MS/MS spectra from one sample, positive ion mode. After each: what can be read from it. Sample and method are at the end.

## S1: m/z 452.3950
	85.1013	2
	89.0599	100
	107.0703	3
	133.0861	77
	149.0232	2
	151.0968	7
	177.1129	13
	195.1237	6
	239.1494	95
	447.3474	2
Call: Fragment formulas: 239.1494 C10H23O6+, 195.1237 C8H19O5+, 151.0968 C6H15O4+. [M+NH4]+ of C24H50O6; probably CCCCCCCCCCCCCCOCCOCCOCCOCCOCCO or a near isomer. Likely class: Organooxygen compounds. RT = 11.3 min.
Chance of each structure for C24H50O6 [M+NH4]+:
- CCCCCCCCCCCCCCOCCOCCOCCOCCOCCO: 75%
- other: 25%

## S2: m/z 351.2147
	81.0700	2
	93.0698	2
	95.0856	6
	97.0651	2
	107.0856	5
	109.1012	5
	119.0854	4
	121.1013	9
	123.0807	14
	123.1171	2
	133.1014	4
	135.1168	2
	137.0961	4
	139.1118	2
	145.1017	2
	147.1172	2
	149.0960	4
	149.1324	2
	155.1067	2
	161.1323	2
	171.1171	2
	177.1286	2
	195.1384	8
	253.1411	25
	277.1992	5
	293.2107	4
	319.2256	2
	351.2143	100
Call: Best ion formula, uncertain: C18H32NaO5+. This spectrum alone may not be enough to confirm it. RT = 10.5 min

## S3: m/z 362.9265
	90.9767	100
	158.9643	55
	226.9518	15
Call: Probably not a sample metabolite as such: salt cluster ion, C5H5O10Na6+. RT = 11.8 min

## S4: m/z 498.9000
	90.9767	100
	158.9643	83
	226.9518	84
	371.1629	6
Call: Probably not a sample metabolite as such: salt cluster ion, C7H3O10F6Na6+. RT = 11.7 min

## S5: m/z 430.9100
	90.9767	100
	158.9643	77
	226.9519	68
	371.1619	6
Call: Reads as inorganic or metal-containing ion. RT = 11.6 min

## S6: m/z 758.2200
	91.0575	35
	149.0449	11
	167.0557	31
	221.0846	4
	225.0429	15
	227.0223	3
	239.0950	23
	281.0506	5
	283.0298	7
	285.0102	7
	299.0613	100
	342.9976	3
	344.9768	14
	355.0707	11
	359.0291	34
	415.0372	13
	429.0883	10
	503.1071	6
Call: Reads as siloxane background ion. RT = 11.8 min

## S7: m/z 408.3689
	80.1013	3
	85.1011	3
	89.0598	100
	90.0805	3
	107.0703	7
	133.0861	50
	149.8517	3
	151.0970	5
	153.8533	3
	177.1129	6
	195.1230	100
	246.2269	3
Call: Peaks explained: 195.1230 C8H19O5+, 151.0970 C6H15O4+, 107.0703 C4H11O3+. Tentatively 2-[2-[2-(2-tetradecoxyethoxy)ethoxy]ethoxy]ethanol, CCCCCCCCCCCCCCOCCOCCOCCOCCO or a related isomer (C22H46O5, [M+NH4]+). Likely class: Organooxygen compounds. RT = 11.3 min.
Chance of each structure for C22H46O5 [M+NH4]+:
- 2-[2-[2-(2-tetradecoxyethoxy)ethoxy]ethoxy]ethanol, CCCCCCCCCCCCCCOCCOCCOCCOCCO: 64%
- other: 36%

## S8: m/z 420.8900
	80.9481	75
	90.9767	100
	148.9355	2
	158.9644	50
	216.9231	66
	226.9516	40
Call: Reads as inorganic or metal-containing ion. RT = 11.7 min

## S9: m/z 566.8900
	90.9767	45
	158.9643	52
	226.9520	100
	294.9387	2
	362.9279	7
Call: Reads as inorganic or metal-containing ion. RT = 11.7 min

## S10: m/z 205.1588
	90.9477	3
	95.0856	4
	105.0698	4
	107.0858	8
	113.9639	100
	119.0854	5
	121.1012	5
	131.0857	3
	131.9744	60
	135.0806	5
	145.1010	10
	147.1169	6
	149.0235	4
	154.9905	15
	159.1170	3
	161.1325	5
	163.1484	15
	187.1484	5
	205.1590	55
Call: Precursor loses C2H2O to 163.1484. Fragment formulas: 163.1484 C12H19+, 147.1169 C11H15+, 145.1010 C11H13+, 107.0858 C8H11+. Composition C14H21O+; not identified further. Some main peaks are unassigned, so the spectrum may be mixed. RT = 10.4 min

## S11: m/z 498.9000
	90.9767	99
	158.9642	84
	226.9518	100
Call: Probably not a sample metabolite as such: salt cluster ion, C7H3O10F6Na6+. RT = 11.9 min

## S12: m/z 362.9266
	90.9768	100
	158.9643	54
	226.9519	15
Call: Probably not a sample metabolite as such: salt cluster ion, C5H5O10Na6+. RT = 11.7 min

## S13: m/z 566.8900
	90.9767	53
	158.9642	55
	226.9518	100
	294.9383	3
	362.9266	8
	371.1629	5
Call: Reads as inorganic or metal-containing ion. RT = 11.8 min

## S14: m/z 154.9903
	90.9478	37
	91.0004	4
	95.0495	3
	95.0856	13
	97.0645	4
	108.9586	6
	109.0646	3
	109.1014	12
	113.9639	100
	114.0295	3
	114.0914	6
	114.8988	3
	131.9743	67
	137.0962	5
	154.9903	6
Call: Probably not a sample metabolite as such: iron adduct ion, FeC4H7N2O+. RT = 10.9 min

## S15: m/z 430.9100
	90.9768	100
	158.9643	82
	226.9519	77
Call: Reads as inorganic or metal-containing ion. RT = 11.7 min

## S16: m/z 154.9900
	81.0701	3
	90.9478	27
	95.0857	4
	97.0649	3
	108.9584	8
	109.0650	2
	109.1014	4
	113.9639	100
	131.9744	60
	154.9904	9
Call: Probably not a sample metabolite as such: iron adduct ion, FeC4H7N2O+. RT = 10.0 min

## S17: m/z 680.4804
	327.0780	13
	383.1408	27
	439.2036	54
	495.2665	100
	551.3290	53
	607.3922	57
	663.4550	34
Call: Precursor loses NH3 to 663.4550. Peaks explained: 607.3922 C38H56O4P+, 495.2665 C30H40O4P+, 439.2036 C26H32O4P+. Likely Tris(2,4-di-tert-butylphenyl)phosphate, CC(C)(C)c1ccc(OP(=O)(Oc2ccc(C(C)(C)C)cc2C(C)(C)C)Oc2ccc(C(C)(C)C)cc2C(C)(C)C)c(C(C)(C)C)c1 (C42H63O4P, [M+NH4]+). Likely class: Organic phosphoric acids and derivatives. RT = 11.4 min.
Chance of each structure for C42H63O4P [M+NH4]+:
- Tris(2,4-di-tert-butylphenyl)phosphate, CC(C)(C)c1ccc(OP(=O)(Oc2ccc(C(C)(C)C)cc2C(C)(C)C)Oc2ccc(C(C)(C)C)cc2C(C)(C)C)c(C(C)(C)C)c1: 84%
- other: 16%

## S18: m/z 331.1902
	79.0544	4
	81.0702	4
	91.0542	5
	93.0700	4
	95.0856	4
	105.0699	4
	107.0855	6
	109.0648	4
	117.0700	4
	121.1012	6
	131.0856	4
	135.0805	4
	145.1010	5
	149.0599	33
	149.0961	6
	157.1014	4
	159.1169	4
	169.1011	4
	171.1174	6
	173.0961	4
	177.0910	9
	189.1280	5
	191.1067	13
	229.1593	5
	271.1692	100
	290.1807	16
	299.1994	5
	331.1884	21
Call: Precursor loses C2H4O2 to 271.1692. Peaks explained: 271.1692 C18H23O2+, 149.0599 C9H9O2+. Ion C20H27O4+, likely [M+H]+ of C20H26O4; structure open. RT = 10.4 min

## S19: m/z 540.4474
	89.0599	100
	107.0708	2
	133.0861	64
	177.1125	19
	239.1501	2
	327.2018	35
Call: Tentatively CCCCCCCCCCCCCCOCCOCCOCCOCCOCCOCCOCCO or a related isomer (C28H58O8, [M+NH4]+). Likely class: Organooxygen compounds. RT = 11.2 min.
Chance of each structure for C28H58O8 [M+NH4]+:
- CCCCCCCCCCCCCCOCCOCCOCCOCCOCCOCCOCCO: 61%
- other: 39%

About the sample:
Organism or sample type: Pseudo-nitzschia delicatissima
Acquired on: Q-Exactive
Extract: filtered (DOM)
Material: culture dissolved organic matter
Dataset: Pseudonitzschia Metabolomes
